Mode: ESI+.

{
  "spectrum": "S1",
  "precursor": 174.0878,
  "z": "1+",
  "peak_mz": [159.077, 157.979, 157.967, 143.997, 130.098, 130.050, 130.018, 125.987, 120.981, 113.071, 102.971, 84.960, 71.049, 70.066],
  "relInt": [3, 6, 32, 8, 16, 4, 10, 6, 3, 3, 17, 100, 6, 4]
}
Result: Ion formula probably C6H12N3O3+. A better scan would help confirm this. Some main peaks are unassigned, so the spectrum may be mixed. It comes off at 140 s.

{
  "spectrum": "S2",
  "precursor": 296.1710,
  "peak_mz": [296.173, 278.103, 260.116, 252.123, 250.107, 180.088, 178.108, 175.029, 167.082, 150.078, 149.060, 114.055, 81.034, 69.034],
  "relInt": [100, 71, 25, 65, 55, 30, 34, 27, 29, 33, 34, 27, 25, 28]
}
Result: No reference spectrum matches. No formula scored well. Low-mass fragments fit 167.082 C8H11N2O2+, 150.078 C6H8N5+, 81.034 C5H5O+, 69.034 C4H5O+. It comes off at 196 s.

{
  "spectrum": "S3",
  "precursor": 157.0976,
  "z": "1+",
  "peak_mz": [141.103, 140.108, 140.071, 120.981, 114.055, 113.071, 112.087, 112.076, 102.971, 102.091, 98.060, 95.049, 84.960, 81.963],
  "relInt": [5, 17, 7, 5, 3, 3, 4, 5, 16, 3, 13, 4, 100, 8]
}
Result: Ion formula probably C7H13N2O2+. Some main peaks are unassigned, so the spectrum may be mixed. It comes off at 198 s.

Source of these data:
Mass spectrometer: Q Exactive
Preparation in this study: Wastewater effluent samples, LC-HRMS/MS on Q Exactive, positive ionisation mode.
Material: wastewater effluent
Method: positive mode LC-MS/MS Q Exactive
Data set: Retrospective Non-target Analysis to Support Regulatory Water Monitoring of Swiss Wastewater
Repository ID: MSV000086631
